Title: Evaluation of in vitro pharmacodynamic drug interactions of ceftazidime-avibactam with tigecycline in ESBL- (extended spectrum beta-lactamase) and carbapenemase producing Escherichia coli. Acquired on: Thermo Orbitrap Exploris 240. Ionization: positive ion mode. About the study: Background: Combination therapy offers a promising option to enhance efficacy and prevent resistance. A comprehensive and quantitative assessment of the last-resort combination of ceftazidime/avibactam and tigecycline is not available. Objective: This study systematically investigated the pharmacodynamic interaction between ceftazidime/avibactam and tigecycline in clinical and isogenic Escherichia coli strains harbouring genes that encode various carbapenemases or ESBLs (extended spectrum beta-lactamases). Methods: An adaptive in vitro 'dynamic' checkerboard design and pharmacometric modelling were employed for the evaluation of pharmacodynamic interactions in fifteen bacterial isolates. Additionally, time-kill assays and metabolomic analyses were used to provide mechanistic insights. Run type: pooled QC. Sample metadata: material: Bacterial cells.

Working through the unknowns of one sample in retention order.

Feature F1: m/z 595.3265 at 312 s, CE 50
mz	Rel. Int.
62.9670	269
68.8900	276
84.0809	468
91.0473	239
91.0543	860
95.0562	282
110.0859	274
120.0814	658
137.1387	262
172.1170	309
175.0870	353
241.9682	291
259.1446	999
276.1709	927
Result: By mass alone: 91.0543 C7H7+, 84.0809 C5H10N+. Possible markers: 91.0543 (benzyl or tropylium), 84.0809 (lysine or pipecolate immonium). Tentative formulas, best first: C27H53N2O8P2+ 0.08. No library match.

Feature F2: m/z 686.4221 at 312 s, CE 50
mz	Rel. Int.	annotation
72.0807	251	C4H10N+
109.8863	90
116.0708	255	C5H10NO2+
171.1479	96
197.8728	105
213.1238	999	C10H17N2O3+
232.9725	99
259.1425	213	C13H17N5O+•
276.1715	150	C17H24O3+•
392.1873	90
Result: Ion formula probably C35H56N7O7+. (p = 0.67)

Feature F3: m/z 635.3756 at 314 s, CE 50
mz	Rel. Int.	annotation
70.0654	296	C4H8N+
84.0809	590	C5H10N+
86.0964	999	C5H12N+
89.1036	173
91.0542	547	C7H7+
120.0809	472	C8H10N+
129.1024	183	C6H13N2O+
130.9471	154
175.0871	289	C10H11N2O+
186.1275	230	C13H16N+
199.1806	193	C11H23N2O+
231.1496	186	C14H19N2O+
259.1432	855	C15H19N2O2+
276.1698	840	C15H22N3O2+
469.4923	162
Result: Ion formula probably C31H51N6O8+. (p = 0.69)

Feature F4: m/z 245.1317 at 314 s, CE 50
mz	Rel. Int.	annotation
56.0494	159	C3H6N+
61.0105	267	C2H5S+
69.0697	97	C5H9+
71.0853	61	C5H11+
86.0964	999	C5H12N+
104.0529	169	C4H10NS+
124.1120	55	C8H14N+
172.1156	192	C9H18NS+
Result: Ion C11H21N2O2S+, likely [M+H]+ of C11H20N2O2S; structure open. (p = 0.85) The spectrum may be mixed.
Ranked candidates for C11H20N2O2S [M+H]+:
  8% 3-butan-2-yl-6-(2-methylsulfanylethyl)piperazine-2,5-dione, CCC(C)C1NC(=O)C(CCSC)NC1=O (in silico)
  5% cyclo(L-leucyl-methionyl), CSCCC1NC(=O)C(CC(C)C)NC1=O
  87% none of these

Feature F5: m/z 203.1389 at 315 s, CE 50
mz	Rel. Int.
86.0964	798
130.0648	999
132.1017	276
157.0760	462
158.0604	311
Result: The ion is C9H19N2O3+. This scan alone may not settle the call. Much of the strong signal is not assigned to this ion.

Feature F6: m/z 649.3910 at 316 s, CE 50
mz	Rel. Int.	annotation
84.0445	278	C4H6NO+
84.0809	332	C5H10N+
86.0964	700	C5H12N+
91.0543	412	C7H7+
92.0416	235
145.8236	232
259.1447	999	C15H19N2O2+
276.1709	706	C15H22N3O2+
545.7680	241
Result: Ion formula probably C32H53N6O8+. (p = 0.54)

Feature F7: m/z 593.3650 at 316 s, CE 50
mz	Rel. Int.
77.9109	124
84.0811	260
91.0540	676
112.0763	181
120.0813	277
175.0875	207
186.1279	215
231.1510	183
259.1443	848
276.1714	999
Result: By mass alone: 91.0540 C7H7+, 84.0811 C5H10N+. Possible markers: 91.0540 (benzyl or tropylium), 84.0811 (lysine or pipecolate immonium). No confident formula. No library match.

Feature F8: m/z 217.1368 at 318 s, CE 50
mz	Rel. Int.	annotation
55.0542	120	C4H7+
61.0106	43	C2H5S+
72.0807	999	C4H10N+
Result: Ion formula probably C10H21N2OS+. May be an in-source fragment. (p = 0.81) The spectrum may be mixed.

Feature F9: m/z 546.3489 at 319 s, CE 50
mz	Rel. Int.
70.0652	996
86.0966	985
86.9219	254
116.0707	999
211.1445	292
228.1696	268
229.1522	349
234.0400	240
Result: By mass alone: 116.0707 C5H10NO2+, 86.0966 C5H12N+, 70.0652 C4H8N+. Possible markers: 86.0966 (leucine or isoleucine immonium), 70.0652 (proline immonium). No confident formula. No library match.

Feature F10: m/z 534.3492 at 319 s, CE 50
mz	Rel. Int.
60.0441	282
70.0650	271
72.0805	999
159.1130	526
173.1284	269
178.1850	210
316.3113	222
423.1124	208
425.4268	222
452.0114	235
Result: By mass alone: 173.1284 C8H17N2O2+, 159.1130 C7H15N2O2+, 72.0805 C4H10N+, 70.0650 C4H8N+, 60.0441 C2H6NO+. Possible markers: 70.0650 (proline immonium). Tentative formulas, best first: C24H48N5O8+ 0.09. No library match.

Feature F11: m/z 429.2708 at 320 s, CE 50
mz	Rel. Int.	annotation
58.0651	190	C3H8N+
70.0650	999	C4H8N+
72.0807	216	C4H10N+
84.0807	668	C5H10N+
86.0964	263	C5H12N+
98.0966	109	C6H12N+
110.0964	467	C7H12N+
112.1130	51
127.1232	165	C7H15N2+
155.1179	442	C8H15N2O+
155.1325	61
159.0577	44
169.1332	73	C9H17N2O+
174.9207	43
183.1489	213	C10H19N2O+
211.1435	77	C11H19N2O2+
215.1386	45	C10H19N2O3+
385.2820	65
Result: Ion C20H37N4O6+, likely [M+H]+ of C20H36N4O6; structure open. Likely class: Polypeptides. This scan alone may not settle the call. (p = 0.89)

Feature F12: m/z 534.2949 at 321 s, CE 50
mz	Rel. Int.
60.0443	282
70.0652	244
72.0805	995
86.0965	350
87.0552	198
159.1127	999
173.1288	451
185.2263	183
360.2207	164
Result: By mass alone: 173.1288 C8H17N2O2+, 159.1127 C7H15N2O2+, 87.0552 C3H7N2O+, 86.0965 C5H12N+, 72.0805 C4H10N+, 70.0652 C4H8N+, 60.0443 C2H6NO+. Possible markers: 86.0965 (leucine or isoleucine immonium), 70.0652 (proline immonium). Tentative formulas, best first: C23H44N5O7S+ 0.33. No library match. The spectrum may be mixed.

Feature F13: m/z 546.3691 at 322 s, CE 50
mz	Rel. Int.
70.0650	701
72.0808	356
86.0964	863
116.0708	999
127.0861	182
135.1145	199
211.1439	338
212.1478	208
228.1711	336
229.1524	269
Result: By mass alone: 127.0861 C6H11N2O+, 116.0708 C5H10NO2+, 86.0964 C5H12N+, 72.0808 C4H10N+, 70.0650 C4H8N+. Possible markers: 86.0964 (leucine or isoleucine immonium), 70.0650 (proline immonium). No confident formula. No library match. The spectrum may be mixed.

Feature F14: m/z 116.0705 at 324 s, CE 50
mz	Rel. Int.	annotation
70.0650	999	C4H8N+ pyrrolinium (proline/pyrrolidine immonium)
116.0705	200	precursor
Result: [M+H]+ of C5H9NO2, probably Proline, O=C(O)C1CCCN1. Likely class: Carboxylic acids and derivatives. This scan alone may not settle the call. (p = 0.86).
Ranked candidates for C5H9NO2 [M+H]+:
  86% Proline, O=C(O)C1CCCN1
  14% none of these

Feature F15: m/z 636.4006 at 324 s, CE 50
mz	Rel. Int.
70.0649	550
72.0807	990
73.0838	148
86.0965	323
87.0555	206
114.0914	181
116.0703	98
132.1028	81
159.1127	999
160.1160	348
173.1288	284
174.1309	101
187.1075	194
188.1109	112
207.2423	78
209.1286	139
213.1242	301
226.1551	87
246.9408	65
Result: By mass alone: 173.1288 C8H17N2O2+, 159.1127 C7H15N2O2+, 116.0703 C5H10NO2+, 114.0914 C6H12NO+, 87.0555 C3H7N2O+, 86.0965 C5H12N+, 72.0807 C4H10N+, 70.0649 C4H8N+. Possible markers: 86.0965 (leucine or isoleucine immonium), 70.0649 (proline immonium). Tentative formulas, best first: C37H54N3O6+ 0.14. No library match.

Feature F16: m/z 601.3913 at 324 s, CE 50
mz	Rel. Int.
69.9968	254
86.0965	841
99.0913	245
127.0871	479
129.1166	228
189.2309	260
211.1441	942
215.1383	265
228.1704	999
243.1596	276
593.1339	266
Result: By mass alone: 99.0913 C5H11N2+, 86.0965 C5H12N+. Possible markers: 86.0965 (leucine or isoleucine immonium). Tentative formulas, best first: C28H53N6O8+ 0.33. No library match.

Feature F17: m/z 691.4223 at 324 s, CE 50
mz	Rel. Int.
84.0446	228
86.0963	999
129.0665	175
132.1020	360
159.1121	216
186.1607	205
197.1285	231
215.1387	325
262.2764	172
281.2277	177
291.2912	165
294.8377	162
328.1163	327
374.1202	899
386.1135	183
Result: By mass alone: 132.1020 C6H14NO2+, 86.0963 C5H12N+, 84.0446 C4H6NO+. Possible markers: 86.0963 (leucine or isoleucine immonium), 84.0446 (glutamate or glutamine fragment). No confident formula. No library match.

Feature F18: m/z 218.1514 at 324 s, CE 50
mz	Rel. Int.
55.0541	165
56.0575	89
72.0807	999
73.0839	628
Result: By mass alone: 72.0807 C4H10N+, 55.0541 C4H7+. No confident formula. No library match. The spectrum may be mixed.

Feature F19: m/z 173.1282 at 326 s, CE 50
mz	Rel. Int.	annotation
41.0385	66	C3H5+
42.0339	126	C2H4N+
43.0542	123	C3H7+
44.0494	953	C2H6N+
45.0335	128	C2H5O+
54.0339	118	C3H4N+
55.0543	122	C4H7+
56.0495	202	C3H6N+
58.0651	193	C3H8N+
60.0443	717	C2H6NO+
68.0494	70	C4H6N+
69.0700	62	C5H9+
70.0286	216	C3H4NO+
70.0653	105	C4H8N+
72.0441	197	C3H6NO+
72.0808	146	C4H10N+
74.0602	91	C3H8NO+
84.0444	102	C4H6NO+
84.0806	60	C5H10N+
86.0963	999	C5H12N+
87.0552	815	C3H7N2O+
100.1120	65	C6H14N+
101.0708	85	C4H9N2O+
108.0804	62	C7H10N+
110.0965	207	C7H12N+
112.1122	151	C7H14N+
128.1069	862	C7H14NO+
173.1280	194	precursor
Result: Ion C8H17N2O2+, likely [M+H]+ of C8H16N2O2; structure open. (p = 0.71)
